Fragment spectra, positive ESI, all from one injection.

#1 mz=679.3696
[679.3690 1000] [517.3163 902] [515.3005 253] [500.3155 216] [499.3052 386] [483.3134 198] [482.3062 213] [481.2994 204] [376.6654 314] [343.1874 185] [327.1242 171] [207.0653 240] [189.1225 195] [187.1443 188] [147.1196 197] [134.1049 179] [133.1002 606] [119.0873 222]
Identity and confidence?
The ion is C36H55O12+. Retention time: 3.6 min.

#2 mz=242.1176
[242.1178 619](C15H16NO2+ precursor) [201.0531 52] [189.0535 172] [131.0479 107] [122.0954 45](C8H12N+) [122.0325 82] [121.0281 1000](C7H5O2+) [105.0702 174](C8H9+)
Annotation?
The ion is C15H16NO2+. A better scan would help confirm this. Retention time: 3.6 min.

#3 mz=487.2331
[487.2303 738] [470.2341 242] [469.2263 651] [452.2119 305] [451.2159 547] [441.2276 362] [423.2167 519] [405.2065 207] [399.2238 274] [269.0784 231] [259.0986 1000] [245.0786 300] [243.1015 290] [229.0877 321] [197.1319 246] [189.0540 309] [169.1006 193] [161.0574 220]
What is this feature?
Ion formula probably C27H35O8+. Retention time: 3.7 min.

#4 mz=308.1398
[308.1392 95](C18H18N3O2+ precursor) [191.0810 204](C10H11N2O2+) [189.1037 111] [171.0931 82] [163.0886 50] [121.0476 55] [120.0443 1000](C7H6NO+)
What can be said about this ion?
C18H18N3O2+; most likely C18H17N3O2 as [M+H]+. No structure assigned. A better scan would help confirm this. Retention time: 3.7 min.

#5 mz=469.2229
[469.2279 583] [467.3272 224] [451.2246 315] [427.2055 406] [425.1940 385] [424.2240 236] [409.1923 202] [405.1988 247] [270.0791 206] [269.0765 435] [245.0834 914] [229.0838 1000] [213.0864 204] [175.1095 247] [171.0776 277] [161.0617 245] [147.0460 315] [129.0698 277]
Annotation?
Low-mass fragments fit 129.0698 C10H9+. Retention time: 3.7 min.

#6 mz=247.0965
[247.0956 404](C14H15O4+ precursor) [245.1127 40] [245.0808 229] [200.0797 45] [192.0364 116] [191.0329 74](C10H7O4+ (C4H8 lost)) [190.0579 138] [189.0543 1000](C11H9O3+ (C3H6O lost)) [176.0420 42] [132.0517 43] [131.0487 354](C9H7O+)
Annotation?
C14H15O4+; most likely C14H14O4 as [M+H]+. No structure assigned. Retention time: 3.8 min.
Structure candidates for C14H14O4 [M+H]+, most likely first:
- 7-methoxy-8-(3-oxobutyl)chromen-2-one, COc1ccc2ccc(=O)oc2c1CCC(C)=O (0.48)
- 3-methoxy-2-(3-oxobutyl)chromen-4-one, COc1c(CCC(C)=O)oc2ccccc2c1=O (0.04)
- not listed (0.48)

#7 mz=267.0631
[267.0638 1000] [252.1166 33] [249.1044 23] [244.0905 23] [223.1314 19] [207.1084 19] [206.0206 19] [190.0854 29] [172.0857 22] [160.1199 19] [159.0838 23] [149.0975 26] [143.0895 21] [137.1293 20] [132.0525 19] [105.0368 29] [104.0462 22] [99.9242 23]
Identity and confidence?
The ion is C14H12NaO4+. Another ion of the same compound would help confirm this. Retention time: 3.8 min.

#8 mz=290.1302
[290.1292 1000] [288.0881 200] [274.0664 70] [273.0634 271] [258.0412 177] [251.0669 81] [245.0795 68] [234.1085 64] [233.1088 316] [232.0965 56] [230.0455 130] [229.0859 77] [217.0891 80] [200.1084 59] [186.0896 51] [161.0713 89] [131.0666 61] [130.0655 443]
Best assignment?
Ion formula probably C18H16N3O+. A better scan would help confirm this. Retention time: 3.8 min.

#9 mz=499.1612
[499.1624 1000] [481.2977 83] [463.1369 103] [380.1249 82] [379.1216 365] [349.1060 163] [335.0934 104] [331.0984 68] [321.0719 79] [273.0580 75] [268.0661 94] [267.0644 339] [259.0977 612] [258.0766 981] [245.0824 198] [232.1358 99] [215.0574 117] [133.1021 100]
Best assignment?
The ion is C26H27O10+. A better scan would help confirm this. Retention time: 3.8 min.

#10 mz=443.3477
[443.3463 79](C24H47N2O5+ precursor) [441.2300 141] [384.2245 41] [299.2731 117](C22H35+) [298.2754 452] [281.2645 168] [280.2634 1000](C18H34NO+) [267.0608 69] [245.0836 45] [146.0801 141]
What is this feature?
C24H47N2O5+; most likely C24H46N2O5 as [M+H]+. No structure assigned. A better scan would help confirm this. Retention time: 3.8 min.
Structure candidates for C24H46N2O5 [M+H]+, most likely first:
- CCC1CCCC(C)CCC(OC2OC(C)C(O)C(N)C2O)C(CC)CCCNC1=O (0.24)
- CCC1CCCC(CC)C(=O)NCCCC(C)C(OC2OC(C)C(O)C(N)C2O)CC1 (0.08)
- not listed (0.68)

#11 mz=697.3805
[679.3727 89] [535.3304 132] [519.3226 89] [518.3219 291] [517.3179 1000](C30H45O7+) [500.3115 81] [499.3097 261](C23H47O11+) [481.2967 337] [463.2835 219] [229.0864 112](C14H13O3+) [151.1122 71](C10H15O+) [145.1019 72](C11H13+) [143.0861 88](C11H11+) [137.0940 80] [135.1183 86] [133.1011 406](C10H13+) [119.0854 92](C9H11+) [107.0859 99](C8H11+)
Annotation?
The ion is C36H57O13+. A better scan would help confirm this. Retention time: 3.9 min.

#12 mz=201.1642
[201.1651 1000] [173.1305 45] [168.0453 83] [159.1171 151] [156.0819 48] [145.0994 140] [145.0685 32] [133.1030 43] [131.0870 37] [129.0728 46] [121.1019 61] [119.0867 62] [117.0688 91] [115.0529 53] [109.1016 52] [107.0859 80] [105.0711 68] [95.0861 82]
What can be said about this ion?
The ion is C15H21+. Retention time: 3.9 min.

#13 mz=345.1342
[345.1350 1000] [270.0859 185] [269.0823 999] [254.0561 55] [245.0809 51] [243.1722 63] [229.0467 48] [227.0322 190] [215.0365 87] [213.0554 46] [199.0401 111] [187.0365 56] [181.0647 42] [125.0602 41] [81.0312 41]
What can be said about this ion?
Ion formula probably C19H21O6+. A better scan would help confirm this. Retention time: 3.9 min.

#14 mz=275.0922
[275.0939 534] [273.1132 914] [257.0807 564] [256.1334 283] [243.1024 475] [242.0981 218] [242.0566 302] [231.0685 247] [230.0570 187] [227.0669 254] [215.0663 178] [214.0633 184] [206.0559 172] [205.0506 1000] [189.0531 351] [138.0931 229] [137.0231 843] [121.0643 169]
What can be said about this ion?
Ion formula probably C15H15O5+. Retention time: 4.0 min.

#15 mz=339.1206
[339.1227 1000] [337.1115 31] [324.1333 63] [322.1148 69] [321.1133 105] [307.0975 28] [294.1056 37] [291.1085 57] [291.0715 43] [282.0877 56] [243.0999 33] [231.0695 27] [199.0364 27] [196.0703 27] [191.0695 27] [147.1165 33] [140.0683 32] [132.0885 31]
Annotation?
Low-mass fragments fit 147.1165 C11H15+. Retention time: 4.0 min.

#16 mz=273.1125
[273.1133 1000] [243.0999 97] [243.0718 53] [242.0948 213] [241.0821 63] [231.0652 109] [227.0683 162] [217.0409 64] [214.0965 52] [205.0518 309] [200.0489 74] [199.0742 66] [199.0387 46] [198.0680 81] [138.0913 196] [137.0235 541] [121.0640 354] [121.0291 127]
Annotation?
The ion is C16H17O4+. Retention time: 4.0 min.

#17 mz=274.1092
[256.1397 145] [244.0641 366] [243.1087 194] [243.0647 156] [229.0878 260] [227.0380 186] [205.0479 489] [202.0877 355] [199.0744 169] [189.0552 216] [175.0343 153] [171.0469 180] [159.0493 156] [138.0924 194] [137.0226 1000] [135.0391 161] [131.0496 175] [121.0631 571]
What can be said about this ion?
Neutral losses: CH3NO to 229.0878. Retention time: 4.0 min.

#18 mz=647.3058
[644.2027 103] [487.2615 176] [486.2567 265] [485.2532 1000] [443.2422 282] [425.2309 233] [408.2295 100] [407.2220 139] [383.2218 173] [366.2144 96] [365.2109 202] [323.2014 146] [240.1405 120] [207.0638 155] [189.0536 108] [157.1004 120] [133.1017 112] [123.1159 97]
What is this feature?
Neutral losses: C6H10O5 to 485.2532, C12H20O10 to 323.2014. Low-mass fragments fit 157.1004 C12H13+, 133.1017 C10H13+. Retention time: 4.0 min.

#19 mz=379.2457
[379.2468 1000](C20H36NaO5+ precursor) [314.1497 25] [313.1393 86] [278.1820 37] [277.1778 403](C15H26NaO3+) [271.0989 17] [257.0796 21] [243.0989 17] [161.1347 18] [159.1198 22] [145.1014 18](C11H13+) [138.0318 19]
Annotation?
C20H36NaO5+; most likely C20H36O5 as [M+Na]+. No structure assigned. Retention time: 4.1 min.

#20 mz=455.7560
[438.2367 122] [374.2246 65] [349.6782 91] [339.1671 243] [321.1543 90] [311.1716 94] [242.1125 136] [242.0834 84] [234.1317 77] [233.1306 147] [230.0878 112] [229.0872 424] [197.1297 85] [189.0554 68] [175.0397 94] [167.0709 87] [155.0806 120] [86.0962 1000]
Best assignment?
Low-mass fragments fit 167.0709 C9H11O3+, 86.0962 C5H12N+. Often a marker: 86.0962 (leucine or isoleucine immonium); isomers are possible. Retention time: 4.2 min.

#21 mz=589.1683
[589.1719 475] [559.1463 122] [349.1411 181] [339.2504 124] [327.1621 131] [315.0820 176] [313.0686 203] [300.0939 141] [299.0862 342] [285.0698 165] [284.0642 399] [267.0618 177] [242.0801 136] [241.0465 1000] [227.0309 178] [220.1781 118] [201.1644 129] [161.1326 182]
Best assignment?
Low-mass fragments fit 161.1326 C12H17+. Retention time: 4.2 min.

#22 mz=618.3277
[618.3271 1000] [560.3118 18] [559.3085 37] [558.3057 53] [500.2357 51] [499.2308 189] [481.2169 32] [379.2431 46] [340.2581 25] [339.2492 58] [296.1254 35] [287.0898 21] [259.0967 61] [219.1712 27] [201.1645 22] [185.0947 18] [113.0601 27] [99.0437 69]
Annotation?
Neutral losses: C2H4O2 to 558.3057. Low-mass fragments fit 113.0601 C6H9O2+. Retention time: 4.2 min.

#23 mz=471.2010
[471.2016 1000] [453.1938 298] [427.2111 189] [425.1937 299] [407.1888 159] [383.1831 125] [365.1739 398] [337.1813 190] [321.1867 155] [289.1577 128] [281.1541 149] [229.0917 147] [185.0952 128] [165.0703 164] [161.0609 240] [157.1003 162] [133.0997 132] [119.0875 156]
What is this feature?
[M+H]+ of C26H30O8; best candidate, uncertain: Limonin, CC1(C)OC2CC(=O)OCC23C1CC(=O)C1(C)C3CCC2(C)C(c3ccoc3)OC(=O)C3OC321. Retention time: 4.3 min.

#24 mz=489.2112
[489.2115 996](C26H33O9+ precursor) [455.2078 335] [443.2084 194] [437.1945 226] [429.2284 340] [427.2123 265](C25H31O6+ (CH2O3 lost)) [411.2159 360](C25H31O5+ (CH2O4 lost)) [385.2009 289](C23H29O5+) [369.2058 647](C23H29O4+) [341.2107 479](C22H29O3+) [259.0993 464] [245.1169 195](C15H17O3+) [243.1030 311] [229.0863 337](C14H13O3+) [177.1293 215] [161.0592 1000](C10H9O2+) [159.1164 216](C12H15+) [95.0494 258](C6H7O+)
What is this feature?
Ion formula probably C26H33O9+. Retention time: 4.3 min.

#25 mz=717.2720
[717.2693 1000](C34H46NaO15+ precursor) [715.3365 78] [657.2456 90] [613.2695 106] [556.2231 38] [555.2219 84] [495.2009 39] [259.1055 32] [248.1061 31] [247.0955 144](C14H15O4+) [245.1183 35] [230.0905 58] [229.0859 255](C14H13O3+) [207.0640 44] [203.0690 35] [191.0342 96](C10H7O4+) [161.1339 30] [133.1009 27](C10H13+)
Annotation?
Ion formula probably C34H46NaO15+. A better scan would help confirm this. Retention time: 4.3 min.
Structure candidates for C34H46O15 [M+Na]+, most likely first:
- Nomilin glucoside, CC(=O)OC1CC(=O)OC(C)(C)C2CC(=O)C3(C)C(CCC(C)(C(OC4OC(CO)C(O)C(O)C4O)c4ccoc4)C34OC4C(=O)O)C12C (0.15)
- CC(=O)OC(CC(=O)O)C1(C)C(C(C)(C)OC2OC(CO)C(O)C(O)C2O)CC(=O)C2(C)C1CCC1(C)C(c3ccoc3)OC(=O)C3OC312 (0.04)
- not listed (0.81)

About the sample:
Source: Citrus sinensis
Instrument: maXis 4G
Study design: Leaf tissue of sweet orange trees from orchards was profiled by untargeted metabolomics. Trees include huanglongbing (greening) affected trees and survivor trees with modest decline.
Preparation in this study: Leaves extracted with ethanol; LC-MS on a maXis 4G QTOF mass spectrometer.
Method: maXis 4G LC-MS
Extract: ethanol
Material: leaf
Dataset: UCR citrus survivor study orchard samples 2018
